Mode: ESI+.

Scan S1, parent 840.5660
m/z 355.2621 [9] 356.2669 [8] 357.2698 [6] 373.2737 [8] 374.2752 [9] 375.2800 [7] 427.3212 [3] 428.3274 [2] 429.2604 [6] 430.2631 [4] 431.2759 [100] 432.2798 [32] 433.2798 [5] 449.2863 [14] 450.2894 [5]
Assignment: Composition C48H80NaO10+; not identified further. What was isolated is the M+1 isotope of that ion. (p = 0.92). tR 2.6 min.

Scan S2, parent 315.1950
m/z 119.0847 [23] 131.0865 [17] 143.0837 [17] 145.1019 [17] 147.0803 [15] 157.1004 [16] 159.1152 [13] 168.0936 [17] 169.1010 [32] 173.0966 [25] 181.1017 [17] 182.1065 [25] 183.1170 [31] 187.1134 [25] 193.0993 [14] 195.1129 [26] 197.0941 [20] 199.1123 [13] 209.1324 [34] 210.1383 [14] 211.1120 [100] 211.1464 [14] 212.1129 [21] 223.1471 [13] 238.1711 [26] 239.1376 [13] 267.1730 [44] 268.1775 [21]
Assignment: Composition C20H27O3+; not identified further. This scan alone may not settle the call. tR 2.2 min.

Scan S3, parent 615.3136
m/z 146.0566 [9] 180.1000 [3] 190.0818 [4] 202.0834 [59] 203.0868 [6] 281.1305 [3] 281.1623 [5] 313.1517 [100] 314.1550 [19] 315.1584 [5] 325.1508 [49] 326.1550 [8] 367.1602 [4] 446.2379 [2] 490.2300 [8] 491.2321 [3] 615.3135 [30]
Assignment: [M+Na]+ of C33H44N4O6, probably Urobilinogen, CCC1=C(C)C(Cc2[nH]c(Cc3[nH]c(CC4NC(=O)C(C)=C4CC)c(C)c3CCC(=O)O)c(CCC(=O)O)c2C)NC1=O. Class: Tetrapyrroles and derivatives. (p = 0.72). tR 2.7 min.
Peak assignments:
m/z 146.0566 C7H9NNaO+
m/z 202.0834 C10H13NNaO2+
m/z 325.1508 C17H22N2NaO3+
m/z 615.3135 C33H44N4NaO6+ (precursor)
Possible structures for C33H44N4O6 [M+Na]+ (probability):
0.72 Urobilinogen, CCC1=C(C)C(Cc2[nH]c(Cc3[nH]c(CC4NC(=O)C(C)=C4CC)c(C)c3CCC(=O)O)c(CCC(=O)O)c2C)NC1=O
0.08 CCC1=C(C)C(Cc2[nH]c(Cc3[nH]c(CC4NC(=O)C(CC)=C4C)c(C)c3CCC(=O)O)c(CCC(=O)O)c2C)NC1=O
0.20 none of these

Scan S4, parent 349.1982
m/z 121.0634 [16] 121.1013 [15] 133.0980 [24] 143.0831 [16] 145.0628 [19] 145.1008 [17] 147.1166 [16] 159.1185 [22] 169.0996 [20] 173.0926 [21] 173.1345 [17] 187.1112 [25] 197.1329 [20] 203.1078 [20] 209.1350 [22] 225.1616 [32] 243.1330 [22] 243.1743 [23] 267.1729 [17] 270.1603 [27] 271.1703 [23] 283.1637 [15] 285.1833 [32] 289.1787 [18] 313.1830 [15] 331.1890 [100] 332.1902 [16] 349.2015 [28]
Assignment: Fragments with one fitting formula: 169.0996 C13H13+, 147.1166 C11H15+, 145.1008 C11H13+, 121.1013 C9H13+. tR 2.2 min.

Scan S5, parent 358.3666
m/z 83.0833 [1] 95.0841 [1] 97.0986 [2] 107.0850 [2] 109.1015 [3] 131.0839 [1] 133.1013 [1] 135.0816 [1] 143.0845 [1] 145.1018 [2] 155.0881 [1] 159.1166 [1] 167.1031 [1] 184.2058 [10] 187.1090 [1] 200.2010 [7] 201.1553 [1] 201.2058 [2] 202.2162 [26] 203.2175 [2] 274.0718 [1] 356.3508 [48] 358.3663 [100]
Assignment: C22H48NO2+; most likely C22H48NO2 as [M]+. No structure assigned. tR 2.4 min.

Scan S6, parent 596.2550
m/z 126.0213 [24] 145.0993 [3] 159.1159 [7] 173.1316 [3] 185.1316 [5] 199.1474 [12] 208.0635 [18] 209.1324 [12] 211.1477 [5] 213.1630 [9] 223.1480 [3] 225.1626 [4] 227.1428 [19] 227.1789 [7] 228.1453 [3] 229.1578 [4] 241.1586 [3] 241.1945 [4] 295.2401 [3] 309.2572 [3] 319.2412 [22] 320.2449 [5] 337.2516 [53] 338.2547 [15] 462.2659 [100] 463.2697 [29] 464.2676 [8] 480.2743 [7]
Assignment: Tentatively 3-Sulfocholyltaurine, CC(CCC(=O)NCCS(=O)(=O)O)C1CCC2C3C(O)CC4CC(OS(=O)(=O)O)CCC4(C)C3CC(O)C12C or a related isomer (C26H45NO10S2, [M+H]+). Class: Steroids and steroid derivatives. (p = 0.53). tR 2.1 min.
Peak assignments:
m/z 126.0213 C2H8NO3S+
m/z 159.1159 C12H15+
m/z 185.1316 C14H17+
m/z 199.1474 C15H19+
m/z 208.0635 C7H14NO4S+
m/z 209.1324 C16H17+
m/z 211.1477 C16H19+
m/z 213.1630 C16H21+
m/z 227.1428 C16H19O+
m/z 227.1789 C17H23+
m/z 229.1578 C16H21O+
m/z 319.2412 C24H31+
m/z 337.2516 C24H33O+
m/z 462.2659 C22H40NO9+
Possible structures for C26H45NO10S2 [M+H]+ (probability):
0.40 3-Sulfocholyltaurine, CC(CCC(=O)NCCS(=O)(=O)O)C1CCC2C3C(O)CC4CC(OS(=O)(=O)O)CCC4(C)C3CC(O)C12C
0.13 CC(CCC(=O)NCCS(=O)(=O)O)C1CCC2C3C(OS(=O)(=O)O)CC4CC(O)CCC4(C)C3CC(O)C12C
0.06 CC(CCC(=O)NCCS(=O)(=O)O)C1CCC2C3C(OS(=O)(=O)O)C(O)C4CC(O)CCC4(C)C3CCC12C
0.41 none of these

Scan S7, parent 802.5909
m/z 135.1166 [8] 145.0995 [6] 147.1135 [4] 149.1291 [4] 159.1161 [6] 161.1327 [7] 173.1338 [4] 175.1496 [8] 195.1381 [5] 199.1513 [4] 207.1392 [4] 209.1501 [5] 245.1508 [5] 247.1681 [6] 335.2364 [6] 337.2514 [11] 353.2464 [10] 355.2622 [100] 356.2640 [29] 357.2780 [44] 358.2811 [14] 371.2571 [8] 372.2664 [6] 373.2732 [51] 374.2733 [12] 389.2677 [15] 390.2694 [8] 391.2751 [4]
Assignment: Ion formula probably C48H81O9+. What was isolated is the M+1 isotope of that ion. (p = 0.71). tR 2.7 min.

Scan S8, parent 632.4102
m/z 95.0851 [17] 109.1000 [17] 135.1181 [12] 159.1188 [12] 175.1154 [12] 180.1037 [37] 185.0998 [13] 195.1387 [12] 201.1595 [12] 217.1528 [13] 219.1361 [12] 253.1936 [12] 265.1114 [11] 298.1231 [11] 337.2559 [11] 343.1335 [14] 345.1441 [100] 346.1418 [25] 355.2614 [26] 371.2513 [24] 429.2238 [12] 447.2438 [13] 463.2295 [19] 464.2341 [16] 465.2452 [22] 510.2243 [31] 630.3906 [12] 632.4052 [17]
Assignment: Fragments with one fitting formula: 109.1000 C8H13+, 95.0851 C7H11+. tR 2.6 min.

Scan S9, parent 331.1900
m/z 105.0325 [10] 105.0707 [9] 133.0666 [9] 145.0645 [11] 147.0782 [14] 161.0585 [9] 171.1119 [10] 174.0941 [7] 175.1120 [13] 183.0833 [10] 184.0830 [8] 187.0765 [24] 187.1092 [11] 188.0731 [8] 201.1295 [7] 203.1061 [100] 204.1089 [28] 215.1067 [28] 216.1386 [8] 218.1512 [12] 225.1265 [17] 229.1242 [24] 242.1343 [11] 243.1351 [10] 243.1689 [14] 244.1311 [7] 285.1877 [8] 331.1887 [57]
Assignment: C20H27O4+; most likely C20H26O4 as [M+H]+. No structure assigned. tR 2.7 min.

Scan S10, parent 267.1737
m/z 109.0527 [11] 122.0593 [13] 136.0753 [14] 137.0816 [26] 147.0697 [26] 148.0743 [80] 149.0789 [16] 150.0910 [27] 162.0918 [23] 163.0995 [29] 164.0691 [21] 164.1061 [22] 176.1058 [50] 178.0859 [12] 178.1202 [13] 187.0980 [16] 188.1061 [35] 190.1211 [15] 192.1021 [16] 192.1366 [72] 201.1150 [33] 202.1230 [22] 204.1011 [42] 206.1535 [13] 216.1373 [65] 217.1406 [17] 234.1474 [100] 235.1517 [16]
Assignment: Ion formula probably C19H23O+. This scan alone may not settle the call. Some main peaks are unassigned, so the spectrum may be mixed. tR 2.3 min.

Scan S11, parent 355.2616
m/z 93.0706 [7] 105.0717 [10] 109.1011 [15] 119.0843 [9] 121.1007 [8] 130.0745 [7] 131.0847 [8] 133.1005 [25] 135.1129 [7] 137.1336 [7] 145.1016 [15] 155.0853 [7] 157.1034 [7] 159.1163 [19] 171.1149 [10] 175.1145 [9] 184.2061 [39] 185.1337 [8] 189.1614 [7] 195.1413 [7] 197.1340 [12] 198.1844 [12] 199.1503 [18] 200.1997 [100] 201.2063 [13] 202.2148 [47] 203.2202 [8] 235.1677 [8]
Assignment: Composition C24H35O2+; not identified further. This scan alone may not settle the call. Some main peaks are unassigned, so the spectrum may be mixed. tR 2.4 min.

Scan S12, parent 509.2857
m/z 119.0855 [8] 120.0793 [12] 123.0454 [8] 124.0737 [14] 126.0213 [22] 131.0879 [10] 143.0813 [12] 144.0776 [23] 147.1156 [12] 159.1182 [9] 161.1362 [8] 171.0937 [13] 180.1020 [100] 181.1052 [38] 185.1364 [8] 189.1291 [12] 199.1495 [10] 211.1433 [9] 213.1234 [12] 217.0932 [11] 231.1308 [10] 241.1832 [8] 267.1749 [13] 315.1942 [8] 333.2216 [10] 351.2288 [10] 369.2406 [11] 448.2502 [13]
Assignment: Ion formula probably C23H45N2O8S+. This scan alone may not settle the call. (p = 0.55). tR 2.2 min.
Peak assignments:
m/z 119.0855 C9H11+
m/z 120.0793 C8H10N+
m/z 126.0213 C2H8NO3S+
m/z 131.0879 C7H15S+
m/z 143.0813 C6H11N2O2+
m/z 147.1156 C11H15+
m/z 171.0937 C8H15N2S+
m/z 180.1020 C10H14NO2+
m/z 189.1291 C10H21OS+
m/z 211.1433 C11H19N2O2+
m/z 315.1942 C20H27O3+
m/z 333.2216 C21H33OS+
m/z 351.2288 C16H35N2O4S+
m/z 369.2406 C16H37N2O5S+
Possible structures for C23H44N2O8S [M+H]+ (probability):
0.12 C[N+](C)(C)CC(CC(=O)[O-])OC(=O)CCCCCCCCCCCCC(=O)NCCS(=O)(=O)O (in silico)
0.88 none of these

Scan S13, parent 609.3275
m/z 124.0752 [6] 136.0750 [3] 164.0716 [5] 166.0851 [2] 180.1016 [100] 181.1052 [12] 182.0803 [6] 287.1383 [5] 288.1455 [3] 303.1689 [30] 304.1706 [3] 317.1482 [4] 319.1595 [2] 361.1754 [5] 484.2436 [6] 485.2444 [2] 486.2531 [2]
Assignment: C33H45N4O7+; most likely C33H44N4O7 as [M+H]+. No structure assigned. Class: Tetrapyrroles and derivatives. (p = 0.84). tR 2.3 min.
Peak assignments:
m/z 124.0752 C7H10NO+
m/z 180.1016 C10H14NO2+
m/z 182.0803 C9H12NO3+
m/z 287.1383 C16H19N2O3+
m/z 303.1689 C17H23N2O3+
m/z 317.1482 C17H21N2O4+
m/z 361.1754 C19H25N2O5+
Possible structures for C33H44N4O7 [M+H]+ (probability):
0.30 CCC1=C(C)C(Cc2[nH]c(Cc3[nH]c(CC4NC(=O)C(C)=C4CCO)c(C)c3CCC(=O)O)c(CCC(=O)O)c2C)NC1=O
0.04 CC=C1C(=O)NC(Cc2[nH]c(Cc3[nH]c(=CC4NC(=O)C(C)C4CC)c(=CO)c3CCC(=O)O)c(CCC(=O)O)c2C)C1C
0.04 CCC1C(=O)NC(Cc2[nH]c(Cc3[nH]c(C=C4NC(=O)C(C)C4CC)c(C)c3CCC(=O)O)c(CCC(=O)O)c2C)C1=CO
0.62 none of these

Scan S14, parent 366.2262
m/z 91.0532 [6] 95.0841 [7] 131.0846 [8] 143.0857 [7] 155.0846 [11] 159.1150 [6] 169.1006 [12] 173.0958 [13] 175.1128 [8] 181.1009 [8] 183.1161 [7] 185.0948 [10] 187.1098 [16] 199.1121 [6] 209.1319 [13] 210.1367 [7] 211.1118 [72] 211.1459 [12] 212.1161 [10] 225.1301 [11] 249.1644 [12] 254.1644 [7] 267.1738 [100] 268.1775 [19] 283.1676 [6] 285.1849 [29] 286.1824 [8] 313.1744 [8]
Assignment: C20H32NO5+; most likely C20H28O5 as [M+NH4]+. No structure assigned. tR 2.2 min.

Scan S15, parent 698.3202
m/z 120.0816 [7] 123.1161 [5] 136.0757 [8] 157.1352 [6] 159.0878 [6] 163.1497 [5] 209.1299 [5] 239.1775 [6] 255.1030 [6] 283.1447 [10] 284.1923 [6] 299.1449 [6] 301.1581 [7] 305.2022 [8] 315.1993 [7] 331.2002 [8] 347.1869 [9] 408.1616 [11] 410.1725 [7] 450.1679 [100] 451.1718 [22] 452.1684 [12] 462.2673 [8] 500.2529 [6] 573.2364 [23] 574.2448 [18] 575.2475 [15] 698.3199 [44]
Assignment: C35H48N5O8S+; most likely C35H47N5O8S as [M+H]+. No structure assigned. This scan alone may not settle the call. (p = 0.79). tR 2.2 min.
Peak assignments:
m/z 123.1161 C9H15+
m/z 136.0757 C8H10NO+
m/z 159.0878 C5H11N4O2+
m/z 239.1775 C18H23+
m/z 284.1923 C9H26N5O5+
m/z 305.2022 C18H29N2S+
m/z 331.2002 C19H27N2O3+
m/z 450.1679 C21H28N3O6S+
m/z 452.1684 C25H26NO7+
m/z 574.2448 C30H40NO8S+
m/z 575.2475 C31H35N4O7+
m/z 698.3199 C35H48N5O8S+ (precursor)

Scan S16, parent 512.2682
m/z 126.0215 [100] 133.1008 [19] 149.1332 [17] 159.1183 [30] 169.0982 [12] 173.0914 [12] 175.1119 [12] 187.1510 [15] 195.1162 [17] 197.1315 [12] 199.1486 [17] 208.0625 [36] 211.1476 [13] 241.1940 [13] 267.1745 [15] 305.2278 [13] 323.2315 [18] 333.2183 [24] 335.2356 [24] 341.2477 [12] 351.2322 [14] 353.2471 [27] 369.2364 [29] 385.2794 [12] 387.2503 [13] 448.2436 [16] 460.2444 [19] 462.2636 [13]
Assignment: Ion formula probably C26H42NO7S+. Class: Steroids and steroid derivatives. (p = 0.80). tR 2.2 min.
Peak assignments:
m/z 126.0215 C2H8NO3S+
m/z 133.1008 C10H13+
m/z 175.1119 C12H15O+
m/z 187.1510 C11H23S+
m/z 195.1162 C15H15+
m/z 197.1315 C15H17+
m/z 208.0625 C7H14NO4S+
m/z 211.1476 C16H19+
m/z 241.1940 C18H25+
m/z 305.2278 C20H33S+
m/z 333.2183 C24H29O+
m/z 335.2356 C24H31O+
m/z 341.2477 C20H37O2S+
m/z 351.2322 C21H35O2S+
m/z 353.2471 C24H33O2+
m/z 387.2503 C24H35O4+
m/z 448.2436 C25H36O7+•

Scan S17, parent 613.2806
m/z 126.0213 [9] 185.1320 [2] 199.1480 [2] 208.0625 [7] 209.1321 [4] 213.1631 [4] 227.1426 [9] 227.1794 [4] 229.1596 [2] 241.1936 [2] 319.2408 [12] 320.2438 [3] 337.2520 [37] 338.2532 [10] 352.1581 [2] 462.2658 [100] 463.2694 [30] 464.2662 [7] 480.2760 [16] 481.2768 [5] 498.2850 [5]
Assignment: Tentatively 3-Sulfocholyltaurine, CC(CCC(=O)NCCS(=O)(=O)O)C1CCC2C3C(O)CC4CC(OS(=O)(=O)O)CCC4(C)C3CC(O)C12C or a related isomer (C26H45NO10S2, [M+NH4]+). Class: Steroids and steroid derivatives. (p = 0.52). tR 2.1 min.
Peak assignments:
m/z 126.0213 C2H8NO3S+
m/z 208.0625 C7H14NO4S+
m/z 209.1321 C16H17+
m/z 213.1631 C16H21+
m/z 227.1426 C16H19O+
m/z 462.2658 C22H40NO9+
m/z 464.2662 C22H42NO7S+
m/z 480.2760 C22H42NO10+
Possible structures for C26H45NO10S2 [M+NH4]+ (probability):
0.28 3-Sulfocholyltaurine, CC(CCC(=O)NCCS(=O)(=O)O)C1CCC2C3C(O)CC4CC(OS(=O)(=O)O)CCC4(C)C3CC(O)C12C
0.14 CC(CCC(=O)NCCS(=O)(=O)O)C1CCC2C3C(OS(=O)(=O)O)CC4CC(O)CCC4(C)C3CC(O)C12C
0.03 CC(CCC(=O)NCCS(=O)(=O)O)C1CCC2C3C(O)CC4CC(O)CCC4(C)C3CC(OS(=O)(=O)O)C12C (in silico)
0.55 none of these

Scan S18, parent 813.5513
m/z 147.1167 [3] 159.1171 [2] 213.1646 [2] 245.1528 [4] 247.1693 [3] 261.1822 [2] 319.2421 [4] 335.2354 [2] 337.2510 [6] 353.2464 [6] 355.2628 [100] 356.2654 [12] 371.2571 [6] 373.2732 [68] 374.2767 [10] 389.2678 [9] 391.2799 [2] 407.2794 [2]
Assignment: Ion formula probably C48H77O10+. This scan alone may not settle the call. (p = 0.87). tR 2.7 min.
Peak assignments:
m/z 337.2510 C24H33O+
m/z 353.2464 C24H33O2+
m/z 355.2628 C24H35O2+
m/z 371.2571 C24H35O3+
m/z 373.2732 C24H37O3+
m/z 389.2678 C24H37O4+
Possible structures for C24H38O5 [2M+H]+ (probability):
0.11 CC(CCC(=O)O)C1CCC2C3C(O)C(=O)C4CC(O)CCC4(C)C3CCC12C
0.89 none of these

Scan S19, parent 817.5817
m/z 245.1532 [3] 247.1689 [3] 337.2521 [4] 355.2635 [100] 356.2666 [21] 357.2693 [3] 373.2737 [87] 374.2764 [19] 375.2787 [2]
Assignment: Composition C48H81O10+; not identified further. tR 2.7 min.

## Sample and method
Source: Mus musculus
Mass spectrometer: impact
Material: feces
Genotype: ApoE knockout
Title: ApoE-Knockout Mice Hypoxia Antibiotics
